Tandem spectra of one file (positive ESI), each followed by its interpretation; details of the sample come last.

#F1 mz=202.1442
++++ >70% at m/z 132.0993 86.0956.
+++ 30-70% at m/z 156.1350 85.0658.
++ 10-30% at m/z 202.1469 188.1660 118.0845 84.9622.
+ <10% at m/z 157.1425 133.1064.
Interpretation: Ion formula probably C10H20NO3+. This scan alone may not settle the call. Elutes at 164 s.

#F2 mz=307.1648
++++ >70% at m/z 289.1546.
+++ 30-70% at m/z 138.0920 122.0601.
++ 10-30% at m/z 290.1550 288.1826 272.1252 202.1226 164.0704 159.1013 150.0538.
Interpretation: Ion C16H23N2O4+, likely [M+H]+ of C16H22N2O4; structure open. Confidence 0.80. Elutes at 165 s.
Assigned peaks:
  122.0601 = C7H8NO+
  150.0538 = C8H8NO2+
  159.1013 = C8H15O3+
  164.0704 = C9H10NO2+
  202.1226 = C13H16NO+
  272.1252 = C16H18NO3+ (H2O + NH3 lost)
  289.1546 = C16H21N2O3+ (H2O lost)

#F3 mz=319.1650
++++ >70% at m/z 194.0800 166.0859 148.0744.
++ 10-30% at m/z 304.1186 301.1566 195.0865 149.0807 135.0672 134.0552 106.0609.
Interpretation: Ion C17H23N2O4+, likely [M+H]+ of C17H22N2O4; structure open. Confidence 0.82. Elutes at 166 s.
Assigned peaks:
  135.0672 = C8H9NO+•
  148.0744 = C9H10NO+
  166.0859 = C9H12NO2+
  194.0800 = C10H12NO3+

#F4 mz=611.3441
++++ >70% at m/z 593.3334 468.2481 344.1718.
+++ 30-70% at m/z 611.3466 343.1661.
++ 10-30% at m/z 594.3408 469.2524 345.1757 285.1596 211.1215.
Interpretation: Losses from the precursor: H2O to 593.3334. Elutes at 166 s.

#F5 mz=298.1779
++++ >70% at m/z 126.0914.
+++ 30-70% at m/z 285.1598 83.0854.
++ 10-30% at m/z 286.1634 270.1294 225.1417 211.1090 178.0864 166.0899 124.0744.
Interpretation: Low-mass fragments fit 126.0914 C7H12NO+, 83.0854 C6H11+. Elutes at 171 s.

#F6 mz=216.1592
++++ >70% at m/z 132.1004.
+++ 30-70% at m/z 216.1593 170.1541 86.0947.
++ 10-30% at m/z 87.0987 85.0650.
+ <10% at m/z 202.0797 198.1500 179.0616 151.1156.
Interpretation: Ion C11H22NO3+, likely [M+H]+ of C11H21NO3; structure open. Likely class: Carboxylic acids and derivatives. This scan alone may not settle the call. Confidence 0.92. Elutes at 175 s.
Assigned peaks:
  85.0650 = C5H9O+
  132.1004 = C6H14NO2+ (C5H8O lost)
  170.1541 = C10H20NO+ (CH2O2 lost)
  216.1593 = precursor

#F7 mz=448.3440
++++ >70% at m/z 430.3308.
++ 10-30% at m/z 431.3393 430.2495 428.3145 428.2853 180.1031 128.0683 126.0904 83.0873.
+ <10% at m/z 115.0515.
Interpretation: Ion formula C27H46NO4+; adduct and structure open. Likely class: Steroids and steroid derivatives. This scan alone may not settle the call. Confidence 0.91. Elutes at 175 s.
Assigned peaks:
  126.0904 = C7H12NO+
  430.3308 = C27H44NO3+ (H2O lost)
  431.3393 = C27H45NO3+•

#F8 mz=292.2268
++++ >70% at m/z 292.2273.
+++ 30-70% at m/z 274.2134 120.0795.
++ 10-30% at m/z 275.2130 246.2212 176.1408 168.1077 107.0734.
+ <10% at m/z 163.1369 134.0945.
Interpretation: Ion C18H30NO2+, likely [M+H]+ of C18H29NO2; structure open. Elutes at 176 s.

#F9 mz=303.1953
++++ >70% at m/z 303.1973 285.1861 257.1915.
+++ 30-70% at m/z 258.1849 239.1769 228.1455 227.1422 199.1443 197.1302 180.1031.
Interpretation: Unknown. Elutes at 177 s.

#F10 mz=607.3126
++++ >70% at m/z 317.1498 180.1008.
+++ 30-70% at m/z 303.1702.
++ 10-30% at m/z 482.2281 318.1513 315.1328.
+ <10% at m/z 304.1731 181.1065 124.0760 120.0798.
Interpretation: Ion C33H43N4O7+, likely [M+H]+ of C33H42N4O7; structure open. Likely class: Tetrapyrroles and derivatives. Confidence 0.83. Elutes at 177 s.
Assigned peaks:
  120.0798 = C8H10N+
  124.0760 = C7H10NO+
  180.1008 = C10H14NO2+
  303.1702 = C17H23N2O3+
  315.1328 = C17H19N2O4+
  317.1498 = C17H21N2O4+

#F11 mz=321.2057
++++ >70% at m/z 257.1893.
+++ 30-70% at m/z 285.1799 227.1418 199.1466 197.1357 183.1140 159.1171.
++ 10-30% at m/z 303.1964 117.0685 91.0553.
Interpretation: Ion formula C19H29O4+; adduct and structure open. Some main peaks are unassigned, so the spectrum may be mixed. Elutes at 178 s.

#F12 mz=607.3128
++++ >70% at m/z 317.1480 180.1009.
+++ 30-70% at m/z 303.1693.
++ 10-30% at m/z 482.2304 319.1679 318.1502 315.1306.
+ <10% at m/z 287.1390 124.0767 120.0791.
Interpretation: Ion formula probably C33H43N4O7+. This scan alone may not settle the call. Confidence 0.68. Elutes at 178 s.
Assigned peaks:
  120.0791 = C8H10N+
  180.1009 = C10H14NO2+
  287.1390 = C16H19N2O3+
  303.1693 = C17H23N2O3+
  317.1480 = C17H21N2O4+
  319.1679 = C22H23O2+
  482.2304 = C31H32NO4+

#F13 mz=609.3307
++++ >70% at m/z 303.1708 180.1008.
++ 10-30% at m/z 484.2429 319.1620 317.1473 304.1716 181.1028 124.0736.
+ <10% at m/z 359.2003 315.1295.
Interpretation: Ion C33H45N4O7+, likely [M+H]+ of C33H44N4O7; structure open. Likely class: Tetrapyrroles and derivatives. This scan alone may not settle the call. Confidence 0.81. Elutes at 179 s.
Assigned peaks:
  124.0736 = C5H8N4+•
  180.1008 = C10H14NO2+
  315.1295 = C12H19N4O6+
  317.1473 = C17H21N2O4+
  359.2003 = C25H27O2+
Structure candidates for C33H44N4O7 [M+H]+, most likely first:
  CCC1=C(C)C(Cc2[nH]c(Cc3[nH]c(CC4NC(=O)C(C)=C4CCO)c(C)c3CCC(=O)O)c(CCC(=O)O)c2C)NC1=O 22%
  CC=C1C(=O)NC(Cc2[nH]c(Cc3[nH]c(=CC4NC(=O)C(C)C4CC)c(=CO)c3CCC(=O)O)c(CCC(=O)O)c2C)C1C 3%
  CCC1C(=O)NC(Cc2[nH]c(Cc3[nH]c(C=C4NC(=O)C(C)C4CC)c(C)c3CCC(=O)O)c(CCC(=O)O)c2C)C1=CO 3%
  none of these 72%

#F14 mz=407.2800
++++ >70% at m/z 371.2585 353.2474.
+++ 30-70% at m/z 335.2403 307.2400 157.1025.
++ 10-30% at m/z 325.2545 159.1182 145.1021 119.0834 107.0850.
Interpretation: Ion formula C24H39O5+; adduct and structure open. Elutes at 179 s.

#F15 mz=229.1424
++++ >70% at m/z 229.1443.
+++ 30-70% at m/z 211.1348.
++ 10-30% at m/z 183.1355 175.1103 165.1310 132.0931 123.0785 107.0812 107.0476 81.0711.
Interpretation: Ion formula C12H21O4+; adduct and structure open. This scan alone may not settle the call. Elutes at 180 s.

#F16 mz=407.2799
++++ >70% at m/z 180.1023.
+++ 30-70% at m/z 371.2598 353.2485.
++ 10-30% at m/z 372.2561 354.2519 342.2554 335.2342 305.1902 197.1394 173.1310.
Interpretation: Ion formula C24H39O5+; adduct and structure open. Elutes at 180 s.

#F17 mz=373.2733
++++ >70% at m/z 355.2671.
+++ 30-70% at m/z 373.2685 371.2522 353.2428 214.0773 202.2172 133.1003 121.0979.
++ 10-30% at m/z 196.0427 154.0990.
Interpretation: Ion formula probably C24H37O3+. Elutes at 181 s.

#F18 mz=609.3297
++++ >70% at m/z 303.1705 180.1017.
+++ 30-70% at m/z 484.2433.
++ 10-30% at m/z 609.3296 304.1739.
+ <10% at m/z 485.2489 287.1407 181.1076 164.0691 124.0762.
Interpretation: Ion C33H45N4O7+, likely [M+H]+ of C33H44N4O7; structure open. Likely class: Tetrapyrroles and derivatives. Confidence 0.84. Elutes at 181 s.
Assigned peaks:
  124.0762 = C7H10NO+
  164.0691 = C9H10NO2+
  180.1017 = C10H14NO2+
  287.1407 = C21H19O+
  303.1705 = C17H23N2O3+
  609.3296 = precursor
Structure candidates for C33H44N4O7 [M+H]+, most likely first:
  CCC1=C(C)C(Cc2[nH]c(Cc3[nH]c(CC4NC(=O)C(C)=C4CCO)c(C)c3CCC(=O)O)c(CCC(=O)O)c2C)NC1=O 30%
  CC=C1C(=O)NC(Cc2[nH]c(Cc3[nH]c(=CC4NC(=O)C(C)C4CC)c(=CO)c3CCC(=O)O)c(CCC(=O)O)c2C)C1C 4%
  CCC1C(=O)NC(Cc2[nH]c(Cc3[nH]c(C=C4NC(=O)C(C)C4CC)c(C)c3CCC(=O)O)c(CCC(=O)O)c2C)C1=CO 4%
  none of these 62%

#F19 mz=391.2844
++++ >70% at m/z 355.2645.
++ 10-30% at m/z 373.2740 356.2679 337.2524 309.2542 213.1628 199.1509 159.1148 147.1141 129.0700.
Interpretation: Ion formula C24H39O4+; adduct and structure open. Elutes at 186 s.

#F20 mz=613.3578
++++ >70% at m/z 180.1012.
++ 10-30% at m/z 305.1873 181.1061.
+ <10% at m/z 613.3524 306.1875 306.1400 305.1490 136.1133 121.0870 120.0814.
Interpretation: Ion formula probably C33H49N4O7+. Confidence 0.70. Elutes at 186 s.
Assigned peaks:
  120.0814 = C8H10N+
  180.1012 = C10H14NO2+

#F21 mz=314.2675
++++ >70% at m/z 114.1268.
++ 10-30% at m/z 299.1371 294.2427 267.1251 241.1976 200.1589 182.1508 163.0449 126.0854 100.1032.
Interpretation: Ion formula C18H36NO3+; adduct and structure open. Some main peaks are unassigned, so the spectrum may be mixed. Elutes at 187 s.

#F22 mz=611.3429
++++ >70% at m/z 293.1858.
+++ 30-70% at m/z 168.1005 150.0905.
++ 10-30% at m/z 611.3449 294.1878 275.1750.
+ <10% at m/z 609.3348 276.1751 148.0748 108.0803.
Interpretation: Ion C33H47N4O7+, likely [M+H]+ of C33H46N4O7; structure open. Likely class: Tetrapyrroles and derivatives. Confidence 0.81. Elutes at 189 s.
Assigned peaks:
  108.0803 = C7H10N+
  148.0748 = C9H10NO+
  150.0905 = C9H12NO+
  168.1005 = C9H14NO2+
  275.1750 = C16H23N2O2+
  276.1751 = C20H22N+
  293.1858 = C16H25N2O3+
  611.3449 = precursor

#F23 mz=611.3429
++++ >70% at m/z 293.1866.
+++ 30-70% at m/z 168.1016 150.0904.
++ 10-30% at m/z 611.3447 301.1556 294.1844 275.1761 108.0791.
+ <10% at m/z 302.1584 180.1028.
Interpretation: Ion C33H47N4O7+, likely [M+H]+ of C33H46N4O7; structure open. Likely class: Tetrapyrroles and derivatives. Confidence 0.81. Elutes at 190 s.
Assigned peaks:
  150.0904 = C9H12NO+
  168.1016 = C9H14NO2+
  275.1761 = C16H23N2O2+
  294.1844 = C20H24NO+
  611.3447 = precursor

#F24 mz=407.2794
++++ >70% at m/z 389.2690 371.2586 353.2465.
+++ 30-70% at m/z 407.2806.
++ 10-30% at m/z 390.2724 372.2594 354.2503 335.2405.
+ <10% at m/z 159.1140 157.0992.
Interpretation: Tentatively 3-alpha-7-beta-12-keto, CC(CCC(=O)O)C1CCC2C3C(O)CC4CC(O)CCC4(C)C3CC(=O)C12C (C24H38O5, [M+H]+). Likely class: Steroids and steroid derivatives. Confidence 0.55. Elutes at 191 s.
Assigned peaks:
  353.2465 = C24H33O2+ (3 H2O lost)
  371.2586 = C24H35O3+ (2 H2O lost)
  389.2690 = C24H37O4+ (H2O lost)
  407.2806 = precursor
Structure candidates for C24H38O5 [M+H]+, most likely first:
  3-alpha-7-beta-12-keto, CC(CCC(=O)O)C1CCC2C3C(O)CC4CC(O)CCC4(C)C3CC(=O)C12C 55%
  3alpha,12beta-Dihydroxy-11-oxo-5beta-cholan-24-oic Acid, CC(CCC(=O)O)C1CCC2C3CCC4CC(O)CCC4(C)C3C(=O)C(O)C12C 5%
  CC(CCC(=O)O)C1CC(=O)C2C3CCC4CC(O)CCC4(C)C3CC(O)C12C 4%
  none of these 36%

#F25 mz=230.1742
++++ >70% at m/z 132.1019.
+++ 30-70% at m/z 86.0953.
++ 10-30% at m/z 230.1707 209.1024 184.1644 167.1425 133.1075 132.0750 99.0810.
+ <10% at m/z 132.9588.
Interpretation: Ion C12H24NO3+, likely [M+H]+ of C12H23NO3; structure open. Likely class: Carboxylic acids and derivatives. This scan alone may not settle the call. Confidence 0.75. Elutes at 191 s.
Assigned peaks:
  86.0953 = C5H12N+
  99.0810 = C6H11O+
  132.1019 = C6H14NO2+ (C6H10O lost)
  167.1425 = C11H19O+ (CH5NO2 lost)

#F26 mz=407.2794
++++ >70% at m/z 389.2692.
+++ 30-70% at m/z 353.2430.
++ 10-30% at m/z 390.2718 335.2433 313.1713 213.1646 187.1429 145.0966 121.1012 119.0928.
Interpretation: Ion formula C24H39O5+; adduct and structure open. Elutes at 192 s.

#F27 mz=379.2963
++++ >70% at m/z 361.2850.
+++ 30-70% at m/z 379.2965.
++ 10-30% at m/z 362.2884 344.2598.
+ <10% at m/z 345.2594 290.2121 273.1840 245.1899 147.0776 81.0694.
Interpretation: Ion formula probably C22H39N2O3+. This scan alone may not settle the call. Confidence 0.72. Elutes at 193 s.
Assigned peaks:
  290.2121 = C18H28NO2+ (C4H11NO lost)
  361.2850 = C22H37N2O2+ (H2O lost)
  379.2965 = precursor

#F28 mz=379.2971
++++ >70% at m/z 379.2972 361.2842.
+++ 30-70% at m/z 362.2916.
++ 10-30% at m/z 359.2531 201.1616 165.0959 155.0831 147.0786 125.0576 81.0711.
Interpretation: Candidate ion formulas, none certain: C20H44O4P+ (36% of fragment height). Losses from the precursor: H2O to 361.2842. Elutes at 194 s.

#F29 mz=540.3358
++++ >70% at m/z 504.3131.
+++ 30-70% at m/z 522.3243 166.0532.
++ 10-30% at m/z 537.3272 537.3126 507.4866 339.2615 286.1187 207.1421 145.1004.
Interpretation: Ion formula probably C29H50NO6S+. Likely class: Steroids and steroid derivatives. Confidence 0.89. Elutes at 204 s.
Assigned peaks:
  145.1004 = C11H13+
  166.0532 = C5H12NO3S+
  286.1187 = C17H18O4+•
  504.3131 = C29H46NO4S+ (2 H2O lost)
  522.3243 = C29H48NO5S+ (H2O lost)
Structure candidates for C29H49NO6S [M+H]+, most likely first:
  CC(CCC(=O)N1CCCC(S(=O)(=O)O)C1)C1CCC2C3CCC4CC(O)CCC4(C)C3CC(O)C12C 15%
  CC(CCC(=O)N1CCCC1CS(=O)(=O)O)C1CCC2C3CCC4CC(O)CCC4(C)C3CC(O)C12C 7%
  CC(CCC(=O)N1CCC(S(=O)(=O)O)CC1)C1CCC2C3CCC4CC(O)CCC4(C)C3CC(O)C12C 7%
  none of these 71%

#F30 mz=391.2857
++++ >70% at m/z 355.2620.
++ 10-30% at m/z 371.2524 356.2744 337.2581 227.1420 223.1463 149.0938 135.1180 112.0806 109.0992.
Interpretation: Ion formula probably C24H39O4+. Elutes at 204 s.

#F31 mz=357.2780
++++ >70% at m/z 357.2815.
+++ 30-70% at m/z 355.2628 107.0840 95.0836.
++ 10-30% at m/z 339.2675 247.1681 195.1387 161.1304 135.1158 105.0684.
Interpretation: Losses from the precursor: H2O to 339.2675. Low-mass fragments fit 135.1158 C10H15+. Elutes at 217 s.

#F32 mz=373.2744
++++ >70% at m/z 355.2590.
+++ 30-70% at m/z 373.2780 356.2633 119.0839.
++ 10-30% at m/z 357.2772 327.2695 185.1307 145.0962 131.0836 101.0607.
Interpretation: Ion formula C24H37O3+; adduct and structure open. This scan alone may not settle the call. Elutes at 217 s.

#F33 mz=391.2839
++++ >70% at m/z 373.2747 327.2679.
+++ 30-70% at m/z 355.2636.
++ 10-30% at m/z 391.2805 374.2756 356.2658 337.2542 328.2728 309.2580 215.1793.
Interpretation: Tentatively 12-Ketolithocholic acid, CC(CCC(=O)O)C1CCC2C3CCC4CC(O)CCC4(C)C3CC(=O)C12C (C24H38O4, [M+H]+). Likely class: Steroids and steroid derivatives. Confidence 0.57. Elutes at 218 s.
Assigned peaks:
  215.1793 = C16H23+
  309.2580 = C23H33+ (CH6O4 lost)
  327.2679 = C23H35O+ (CH2O2 + H2O lost)
  355.2636 = C24H35O2+ (2 H2O lost)
  373.2747 = C24H37O3+ (H2O lost)
  391.2805 = precursor
Structure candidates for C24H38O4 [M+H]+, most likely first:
  12-Ketolithocholic acid, CC(CCC(=O)O)C1CCC2C3CCC4CC(O)CCC4(C)C3CC(=O)C12C 57%
  CC(CCC(=O)O)C1CCC2C3CCC4CCCCC4(C)C3C(=O)C(O)C12C 7%
  3beta-Hydroxy-11-oxo-5beta-cholan-24-oic Acid, CC(CCC(=O)O)C1CCC2C3CCC4CC(O)CCC4(C)C3C(=O)CC12C 4%
  3a,7k-chenodeoxy-cholic-acid, CC(CCC(=O)O)C1CCC2C3C(=O)CC4CC(O)CCC4(C)C3CCC12C 4%
  7beta-Hydroxy-12-oxo-5beta-cholan-24-oic Acid, CC(CCC(=O)O)C1CCC2C3C(O)CC4CCCCC4(C)C3CC(=O)C12C 4%
  none of these 24%

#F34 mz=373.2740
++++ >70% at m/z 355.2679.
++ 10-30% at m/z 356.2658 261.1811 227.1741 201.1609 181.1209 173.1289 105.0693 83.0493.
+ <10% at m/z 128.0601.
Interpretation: Ion formula C24H37O3+; adduct and structure open. Elutes at 218 s.
